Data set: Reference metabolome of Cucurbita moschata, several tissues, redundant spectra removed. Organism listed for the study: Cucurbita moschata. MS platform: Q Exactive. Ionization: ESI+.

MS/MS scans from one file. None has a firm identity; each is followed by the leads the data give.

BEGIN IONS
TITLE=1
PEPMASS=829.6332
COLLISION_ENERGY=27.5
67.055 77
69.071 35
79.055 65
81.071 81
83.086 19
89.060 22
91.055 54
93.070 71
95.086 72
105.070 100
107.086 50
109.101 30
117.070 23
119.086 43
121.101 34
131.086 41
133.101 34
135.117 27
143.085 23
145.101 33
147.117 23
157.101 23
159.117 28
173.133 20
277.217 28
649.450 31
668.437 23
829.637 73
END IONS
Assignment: By mass alone: 105.070 C8H9+, 95.086 C7H11+, 81.071 C6H9+.

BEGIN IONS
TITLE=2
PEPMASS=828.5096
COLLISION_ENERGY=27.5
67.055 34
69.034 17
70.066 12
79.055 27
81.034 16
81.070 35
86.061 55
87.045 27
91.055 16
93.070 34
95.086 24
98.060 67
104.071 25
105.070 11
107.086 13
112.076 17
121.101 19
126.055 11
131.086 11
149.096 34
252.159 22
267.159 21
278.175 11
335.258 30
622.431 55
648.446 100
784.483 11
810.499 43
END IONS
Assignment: Losses from the precursor: C6H12O6 to 648.446. By mass alone: 98.060 C5H8NO+, 86.061 C4H8NO+, 81.070 C6H9+.

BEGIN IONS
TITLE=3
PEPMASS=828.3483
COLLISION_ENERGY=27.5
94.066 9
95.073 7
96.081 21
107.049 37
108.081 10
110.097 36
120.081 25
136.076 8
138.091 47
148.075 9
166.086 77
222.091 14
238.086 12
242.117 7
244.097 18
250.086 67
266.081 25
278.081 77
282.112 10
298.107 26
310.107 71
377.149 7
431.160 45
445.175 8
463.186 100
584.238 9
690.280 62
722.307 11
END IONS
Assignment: By mass alone: 138.091 C8H12NO+, 110.097 C7H12N+, 107.049 C7H7O+.

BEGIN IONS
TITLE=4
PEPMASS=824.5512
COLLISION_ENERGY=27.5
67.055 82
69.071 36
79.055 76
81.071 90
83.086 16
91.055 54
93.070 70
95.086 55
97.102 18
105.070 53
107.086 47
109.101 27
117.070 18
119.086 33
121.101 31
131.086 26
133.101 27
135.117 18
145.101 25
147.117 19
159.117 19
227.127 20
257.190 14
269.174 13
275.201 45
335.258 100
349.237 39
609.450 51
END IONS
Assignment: By mass alone: 93.070 C7H9+, 81.071 C6H9+, 79.055 C6H7+.

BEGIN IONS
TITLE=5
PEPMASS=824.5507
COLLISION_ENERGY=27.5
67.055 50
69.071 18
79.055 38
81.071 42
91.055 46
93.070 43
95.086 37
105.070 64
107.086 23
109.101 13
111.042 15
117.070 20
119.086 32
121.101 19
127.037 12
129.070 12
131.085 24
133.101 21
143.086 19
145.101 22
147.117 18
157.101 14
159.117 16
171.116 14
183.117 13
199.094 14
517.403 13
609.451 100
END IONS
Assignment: Fragment formulas: 105.070 C8H9+, 93.070 C7H9+, 91.055 C7H7+, 81.071 C6H9+, 79.055 C6H7+, 67.055 C5H7+. Best ion formula, uncertain: C45H78NO12+. Estimated probability 0.51.

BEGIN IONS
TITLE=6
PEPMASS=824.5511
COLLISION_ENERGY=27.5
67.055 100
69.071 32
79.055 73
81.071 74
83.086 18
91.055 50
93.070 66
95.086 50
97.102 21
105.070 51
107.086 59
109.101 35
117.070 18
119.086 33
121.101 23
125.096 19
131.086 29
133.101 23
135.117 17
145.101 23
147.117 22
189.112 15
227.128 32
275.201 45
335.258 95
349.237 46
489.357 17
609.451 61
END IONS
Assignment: By mass alone: 93.070 C7H9+, 81.071 C6H9+, 79.055 C6H7+.

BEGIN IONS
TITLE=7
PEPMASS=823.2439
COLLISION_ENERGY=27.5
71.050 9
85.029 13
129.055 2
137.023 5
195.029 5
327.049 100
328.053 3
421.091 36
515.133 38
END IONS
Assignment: By mass alone: 137.023 C7H5O3+, 85.029 C4H5O2+, 71.050 C4H7O+.

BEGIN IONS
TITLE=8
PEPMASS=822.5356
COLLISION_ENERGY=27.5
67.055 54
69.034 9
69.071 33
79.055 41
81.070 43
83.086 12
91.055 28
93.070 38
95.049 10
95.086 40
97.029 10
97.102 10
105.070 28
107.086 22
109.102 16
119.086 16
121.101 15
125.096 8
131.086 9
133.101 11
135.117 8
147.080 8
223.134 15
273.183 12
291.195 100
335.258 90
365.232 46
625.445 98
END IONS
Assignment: Fragment formulas: 81.070 C6H9+, 79.055 C6H7+, 67.055 C5H7+. Likely formula C45H72O12 ([M+NH4]+, ion C45H76NO12+). Estimated probability 0.74.

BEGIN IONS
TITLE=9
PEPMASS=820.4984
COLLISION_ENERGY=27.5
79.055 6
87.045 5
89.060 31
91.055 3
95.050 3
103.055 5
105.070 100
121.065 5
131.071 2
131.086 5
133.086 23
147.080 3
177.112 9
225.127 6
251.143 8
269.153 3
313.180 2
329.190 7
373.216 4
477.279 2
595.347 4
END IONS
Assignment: By mass alone: 133.086 C6H13O3+, 105.070 C8H9+, 89.060 C4H9O2+. Possible markers: 133.086 (polyethylene glycol unit), 89.060 (polyethylene glycol unit).

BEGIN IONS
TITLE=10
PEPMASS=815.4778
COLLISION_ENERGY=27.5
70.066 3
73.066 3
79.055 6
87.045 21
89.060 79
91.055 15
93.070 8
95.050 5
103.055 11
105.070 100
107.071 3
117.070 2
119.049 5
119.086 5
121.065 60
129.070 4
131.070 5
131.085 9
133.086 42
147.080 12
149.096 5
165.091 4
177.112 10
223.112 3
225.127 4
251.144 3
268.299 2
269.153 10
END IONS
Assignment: By mass alone: 121.065 C8H9O+, 105.070 C8H9+, 89.060 C4H9O2+. Possible markers: 89.060 (polyethylene glycol unit).

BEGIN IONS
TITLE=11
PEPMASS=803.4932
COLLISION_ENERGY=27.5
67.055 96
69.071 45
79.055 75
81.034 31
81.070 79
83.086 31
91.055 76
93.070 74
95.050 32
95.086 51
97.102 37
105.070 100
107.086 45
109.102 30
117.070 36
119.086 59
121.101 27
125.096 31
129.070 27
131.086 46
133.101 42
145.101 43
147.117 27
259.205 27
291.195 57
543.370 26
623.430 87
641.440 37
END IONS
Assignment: By mass alone: 105.070 C8H9+, 91.055 C7H7+, 81.070 C6H9+. Possible markers: 91.055 (benzyl or tropylium).

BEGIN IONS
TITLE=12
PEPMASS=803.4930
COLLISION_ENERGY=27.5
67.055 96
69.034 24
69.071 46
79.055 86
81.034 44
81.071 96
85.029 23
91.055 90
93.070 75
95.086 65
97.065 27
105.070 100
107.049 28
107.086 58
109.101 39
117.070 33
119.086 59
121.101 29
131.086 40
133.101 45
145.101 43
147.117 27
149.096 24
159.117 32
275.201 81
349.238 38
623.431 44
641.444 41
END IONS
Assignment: Losses from the precursor: C6H10O5 to 641.444, C6H12O6 to 623.431. By mass alone: 105.070 C8H9+, 91.055 C7H7+, 81.071 C6H9+. Possible markers: 91.055 (benzyl or tropylium).

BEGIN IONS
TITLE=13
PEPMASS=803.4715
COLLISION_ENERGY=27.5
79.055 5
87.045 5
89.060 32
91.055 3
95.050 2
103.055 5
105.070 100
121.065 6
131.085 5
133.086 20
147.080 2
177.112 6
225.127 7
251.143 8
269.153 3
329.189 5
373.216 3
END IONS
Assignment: By mass alone: 133.086 C6H13O3+, 105.070 C8H9+, 89.060 C4H9O2+. Possible markers: 133.086 (polyethylene glycol unit), 89.060 (polyethylene glycol unit).

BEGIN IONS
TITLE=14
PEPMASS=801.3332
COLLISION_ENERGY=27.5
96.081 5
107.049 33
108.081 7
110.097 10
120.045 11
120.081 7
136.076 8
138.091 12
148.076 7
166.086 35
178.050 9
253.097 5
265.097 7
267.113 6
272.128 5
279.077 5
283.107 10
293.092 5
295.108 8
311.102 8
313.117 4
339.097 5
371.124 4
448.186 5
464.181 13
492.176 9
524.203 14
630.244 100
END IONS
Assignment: By mass alone: 138.091 C8H12NO+, 110.097 C7H12N+, 107.049 C7H7O+.

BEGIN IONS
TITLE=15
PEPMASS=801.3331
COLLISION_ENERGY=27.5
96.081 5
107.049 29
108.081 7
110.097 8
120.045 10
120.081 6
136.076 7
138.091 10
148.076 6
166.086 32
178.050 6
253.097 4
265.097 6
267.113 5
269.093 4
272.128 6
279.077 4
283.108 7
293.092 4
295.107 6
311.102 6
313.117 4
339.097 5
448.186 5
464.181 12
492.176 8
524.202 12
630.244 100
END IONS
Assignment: By mass alone: 138.091 C8H12NO+, 110.097 C7H12N+, 107.049 C7H7O+.

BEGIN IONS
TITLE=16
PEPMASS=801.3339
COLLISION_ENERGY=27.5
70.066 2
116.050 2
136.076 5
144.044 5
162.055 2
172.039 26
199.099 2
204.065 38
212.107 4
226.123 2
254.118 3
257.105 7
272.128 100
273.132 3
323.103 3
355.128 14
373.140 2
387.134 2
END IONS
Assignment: By mass alone: 144.044 C9H6NO+, 136.076 C8H10NO+.

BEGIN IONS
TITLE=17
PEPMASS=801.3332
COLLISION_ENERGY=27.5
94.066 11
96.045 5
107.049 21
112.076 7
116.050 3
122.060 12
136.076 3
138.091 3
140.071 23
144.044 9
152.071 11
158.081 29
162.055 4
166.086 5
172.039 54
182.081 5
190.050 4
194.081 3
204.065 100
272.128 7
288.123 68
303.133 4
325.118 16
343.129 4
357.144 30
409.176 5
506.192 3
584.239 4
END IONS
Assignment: By mass alone: 158.081 C7H12NO3+, 140.071 C7H10NO2+, 107.049 C7H7O+.

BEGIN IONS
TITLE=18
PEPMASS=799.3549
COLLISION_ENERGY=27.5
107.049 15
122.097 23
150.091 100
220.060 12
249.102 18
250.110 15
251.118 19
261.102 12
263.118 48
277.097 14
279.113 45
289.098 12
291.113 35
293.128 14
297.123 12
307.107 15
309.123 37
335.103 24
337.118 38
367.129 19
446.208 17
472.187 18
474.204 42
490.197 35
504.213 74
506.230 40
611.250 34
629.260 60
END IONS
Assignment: Best ion formula, uncertain: C43H51N4O11+. Estimated probability 0.63.

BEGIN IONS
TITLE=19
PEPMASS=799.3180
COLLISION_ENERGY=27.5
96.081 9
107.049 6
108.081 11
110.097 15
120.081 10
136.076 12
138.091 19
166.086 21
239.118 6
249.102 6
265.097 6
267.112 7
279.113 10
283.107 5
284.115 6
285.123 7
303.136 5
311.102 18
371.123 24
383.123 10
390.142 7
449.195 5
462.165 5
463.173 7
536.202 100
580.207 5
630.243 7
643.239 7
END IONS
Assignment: By mass alone: 138.091 C8H12NO+, 136.076 C8H10NO+, 110.097 C7H12N+.
